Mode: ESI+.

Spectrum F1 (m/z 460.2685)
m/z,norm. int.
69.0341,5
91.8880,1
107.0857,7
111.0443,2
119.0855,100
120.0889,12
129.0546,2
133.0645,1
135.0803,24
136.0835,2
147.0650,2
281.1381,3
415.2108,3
No formula scored well. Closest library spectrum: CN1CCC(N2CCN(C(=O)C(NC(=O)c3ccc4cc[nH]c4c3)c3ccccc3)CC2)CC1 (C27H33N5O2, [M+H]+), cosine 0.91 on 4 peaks; too weak to name it. Retention time: 4.8 min.

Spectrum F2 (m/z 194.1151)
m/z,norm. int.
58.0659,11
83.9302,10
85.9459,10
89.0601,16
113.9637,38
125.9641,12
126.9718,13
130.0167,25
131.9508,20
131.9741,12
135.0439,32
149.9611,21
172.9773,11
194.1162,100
Reads as inorganic or metal-containing ion. A better scan would help confirm this. Retention time: 4.5 min.

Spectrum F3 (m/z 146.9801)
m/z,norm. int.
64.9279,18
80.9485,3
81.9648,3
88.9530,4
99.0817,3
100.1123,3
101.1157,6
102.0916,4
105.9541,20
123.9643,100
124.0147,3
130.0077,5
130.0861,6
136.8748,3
Reads as inorganic or metal-containing ion. Retention time: 4.6 min.

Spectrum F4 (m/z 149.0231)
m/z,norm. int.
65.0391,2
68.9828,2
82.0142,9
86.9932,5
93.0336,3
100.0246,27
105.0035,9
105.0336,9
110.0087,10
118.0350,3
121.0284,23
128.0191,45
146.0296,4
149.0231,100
Neutral losses: CO to 121.0284, CO2 to 105.0336. Composition C8H5O3+; not identified further. May be an in-source fragment. Retention time: 4.4 min.

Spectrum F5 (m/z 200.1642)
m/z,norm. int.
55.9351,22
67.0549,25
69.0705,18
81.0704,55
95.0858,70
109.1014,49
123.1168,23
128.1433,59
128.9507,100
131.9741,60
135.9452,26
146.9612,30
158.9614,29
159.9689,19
Neutral losses: C3H9NO2 to 109.1014. Composition C11H22NO2+; not identified further. Retention time: 4.2 min.

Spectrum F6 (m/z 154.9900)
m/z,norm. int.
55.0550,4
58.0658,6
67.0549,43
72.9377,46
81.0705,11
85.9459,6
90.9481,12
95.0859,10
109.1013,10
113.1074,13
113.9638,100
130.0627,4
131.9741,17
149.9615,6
Reads as iron adduct ion (FeC4H7N2O+). Retention time: 4.5 min.

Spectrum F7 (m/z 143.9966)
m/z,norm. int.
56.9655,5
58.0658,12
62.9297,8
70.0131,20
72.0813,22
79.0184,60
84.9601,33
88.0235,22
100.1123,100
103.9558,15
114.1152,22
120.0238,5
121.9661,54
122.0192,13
No formula scored well. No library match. Retention time: 4.5 min.

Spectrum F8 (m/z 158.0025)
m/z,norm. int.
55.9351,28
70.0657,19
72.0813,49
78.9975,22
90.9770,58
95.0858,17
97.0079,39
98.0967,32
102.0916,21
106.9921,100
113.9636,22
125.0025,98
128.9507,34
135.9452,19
No formula scored well. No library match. Retention time: 4.6 min.

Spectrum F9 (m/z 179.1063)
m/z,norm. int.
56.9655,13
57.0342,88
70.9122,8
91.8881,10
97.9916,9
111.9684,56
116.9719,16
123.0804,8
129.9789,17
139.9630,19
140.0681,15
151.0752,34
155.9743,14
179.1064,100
Neutral losses: C2H4 to 151.0752. Composition C11H15O2+; not identified further. A better scan would help confirm this. Retention time: 4.5 min.

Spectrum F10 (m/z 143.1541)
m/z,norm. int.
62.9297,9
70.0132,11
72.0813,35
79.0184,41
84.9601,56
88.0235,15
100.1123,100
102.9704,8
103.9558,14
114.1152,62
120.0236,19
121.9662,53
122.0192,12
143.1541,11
Likely formula C8H18N2 ([M+H]+, ion C8H19N2+). Some main peaks are unassigned, so the spectrum may be mixed. Retention time: 4.4 min.

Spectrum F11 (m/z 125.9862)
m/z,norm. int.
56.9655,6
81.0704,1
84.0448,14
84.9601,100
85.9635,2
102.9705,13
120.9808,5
Reads as calcium adduct ion (CaC3H4NO2+). Retention time: 4.5 min.

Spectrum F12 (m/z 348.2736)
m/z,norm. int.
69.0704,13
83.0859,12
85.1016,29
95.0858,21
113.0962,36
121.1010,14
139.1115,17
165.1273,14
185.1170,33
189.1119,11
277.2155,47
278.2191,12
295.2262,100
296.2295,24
Tentatively the lipid FA 18:1;O3 (C18H34O5, [M+NH4]+). Retention time: 4.1 min.

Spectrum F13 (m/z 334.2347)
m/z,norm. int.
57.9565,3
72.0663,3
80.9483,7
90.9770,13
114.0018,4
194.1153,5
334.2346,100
Tentative composition C18H33NNaO3+. A better scan would help confirm this. Retention time: 4.6 min.

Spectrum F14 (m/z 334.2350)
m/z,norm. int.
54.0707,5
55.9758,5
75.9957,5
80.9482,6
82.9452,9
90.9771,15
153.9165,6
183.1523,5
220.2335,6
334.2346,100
Tentative composition C18H33NNaO3+. A better scan would help confirm this. Retention time: 4.2 min.

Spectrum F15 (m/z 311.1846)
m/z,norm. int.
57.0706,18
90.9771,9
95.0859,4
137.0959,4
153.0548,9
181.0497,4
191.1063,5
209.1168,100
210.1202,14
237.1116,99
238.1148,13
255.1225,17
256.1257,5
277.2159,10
Neutral losses: C4H8 to 255.1225. Likely formula C17H26O5 ([M+H]+, ion C17H27O5+). Retention time: 4.5 min.

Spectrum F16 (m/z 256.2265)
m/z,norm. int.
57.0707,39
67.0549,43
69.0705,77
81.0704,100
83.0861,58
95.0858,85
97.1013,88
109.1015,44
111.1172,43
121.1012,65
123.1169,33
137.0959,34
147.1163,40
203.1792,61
Likely formula C15H26O2 ([M+NH4]+, ion C15H30NO2+). Retention time: 4.7 min.

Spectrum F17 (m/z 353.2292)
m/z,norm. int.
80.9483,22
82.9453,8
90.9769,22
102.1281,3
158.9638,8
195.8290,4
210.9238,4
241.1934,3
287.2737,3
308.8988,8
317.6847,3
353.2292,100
Tentative composition C18H34NaO5+. Another ion of the same compound would help confirm this. Retention time: 4.5 min.

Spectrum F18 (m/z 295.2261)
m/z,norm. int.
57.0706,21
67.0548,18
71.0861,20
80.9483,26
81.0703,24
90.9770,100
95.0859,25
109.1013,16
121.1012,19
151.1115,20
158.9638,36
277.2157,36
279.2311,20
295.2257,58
Neutral losses: H2O to 277.2157. Likely formula C18H30O3 ([M+H]+, ion C18H31O3+). Retention time: 4.4 min.

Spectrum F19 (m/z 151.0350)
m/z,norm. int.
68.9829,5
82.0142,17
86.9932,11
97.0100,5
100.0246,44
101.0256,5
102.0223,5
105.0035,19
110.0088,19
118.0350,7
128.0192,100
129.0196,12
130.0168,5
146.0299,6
Reads as magnesium adduct ion (MgC5H7N2O2+). Retention time: 4.8 min.

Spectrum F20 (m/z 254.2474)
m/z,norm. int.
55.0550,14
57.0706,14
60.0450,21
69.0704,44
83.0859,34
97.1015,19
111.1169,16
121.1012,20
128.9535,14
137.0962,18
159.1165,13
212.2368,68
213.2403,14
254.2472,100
Neutral losses: C2H2O to 212.2368. Likely formula C16H31NO ([M+H]+, ion C16H32NO+). Retention time: 4.4 min.
Chance of each structure for C16H31NO [M+H]+: 22% N-[(E)-tetradec-2-enyl]acetamide, CCCCCCCCCCCC=CCNC(C)=O | 78% something else

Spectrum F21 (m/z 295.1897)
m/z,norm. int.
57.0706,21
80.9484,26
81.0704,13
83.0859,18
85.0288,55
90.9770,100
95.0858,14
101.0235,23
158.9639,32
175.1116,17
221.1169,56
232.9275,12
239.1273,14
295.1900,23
Neutral losses: C4H8 to 239.1273. Tentative composition C17H27O4+. Retention time: 4.8 min.

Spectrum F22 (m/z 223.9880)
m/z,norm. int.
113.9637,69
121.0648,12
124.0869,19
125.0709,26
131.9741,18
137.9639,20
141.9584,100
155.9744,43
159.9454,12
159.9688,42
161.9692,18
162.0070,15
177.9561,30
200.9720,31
Reads as inorganic or metal-containing ion. Retention time: 4.7 min.

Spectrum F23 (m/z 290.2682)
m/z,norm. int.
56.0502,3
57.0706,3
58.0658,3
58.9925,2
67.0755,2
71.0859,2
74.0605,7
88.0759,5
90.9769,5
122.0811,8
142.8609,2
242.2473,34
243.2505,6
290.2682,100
Likely formula C16H35NO3 ([M+H]+, ion C16H36NO3+). Likely class: Organonitrogen compounds. Retention time: 4.3 min.
Chance of each structure for C16H35NO3 [M+H]+: 49% N,N-bis(2-hydroxyethyl)dodecan-1-amine oxide, CCCCCCCCCCCC[N+]([O-])(CCO)CCO | 51% something else

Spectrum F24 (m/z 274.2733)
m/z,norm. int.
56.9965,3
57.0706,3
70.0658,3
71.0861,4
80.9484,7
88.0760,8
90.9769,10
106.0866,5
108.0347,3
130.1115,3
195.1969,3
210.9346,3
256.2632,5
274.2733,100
Neutral losses: H2O to 256.2632. Composition C16H36NO2+; not identified further. Retention time: 4.6 min.

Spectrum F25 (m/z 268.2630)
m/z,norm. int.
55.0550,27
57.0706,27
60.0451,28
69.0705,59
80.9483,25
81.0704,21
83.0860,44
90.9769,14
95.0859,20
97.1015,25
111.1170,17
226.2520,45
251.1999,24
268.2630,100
Neutral losses: C2H2O to 226.2520. Likely formula C17H33NO ([M+H]+, ion C17H34NO+). Retention time: 4.7 min.

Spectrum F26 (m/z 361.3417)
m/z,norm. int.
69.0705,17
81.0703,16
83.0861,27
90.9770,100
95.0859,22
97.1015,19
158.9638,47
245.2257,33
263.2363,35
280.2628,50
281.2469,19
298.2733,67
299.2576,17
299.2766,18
No formula scored well. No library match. Retention time: 4.6 min.

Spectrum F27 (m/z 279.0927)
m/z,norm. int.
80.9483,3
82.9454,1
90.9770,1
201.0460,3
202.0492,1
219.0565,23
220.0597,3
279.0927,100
Neutral losses: C6H6 to 201.0460. Tentative composition C18H16OP+. Retention time: 4.2 min.

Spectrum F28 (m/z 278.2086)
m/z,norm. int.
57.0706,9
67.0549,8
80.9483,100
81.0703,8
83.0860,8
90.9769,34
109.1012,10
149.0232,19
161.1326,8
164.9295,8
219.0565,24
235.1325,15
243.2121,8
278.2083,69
Composition C15H29NNaO2+; not identified further. Another ion of the same compound would help confirm this. Some main peaks are unassigned, so the spectrum may be mixed. Retention time: 4.7 min.

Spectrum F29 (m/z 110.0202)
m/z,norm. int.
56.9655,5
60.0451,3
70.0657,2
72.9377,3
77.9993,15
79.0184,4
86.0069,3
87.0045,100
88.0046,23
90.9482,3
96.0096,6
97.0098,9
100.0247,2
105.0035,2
Reads as magnesium adduct ion (MgC2H4N3O+). Retention time: 4.5 min.

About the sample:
Instrument: Q Exactive
Study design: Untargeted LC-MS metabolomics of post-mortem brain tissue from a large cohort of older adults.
Run type: blank
Data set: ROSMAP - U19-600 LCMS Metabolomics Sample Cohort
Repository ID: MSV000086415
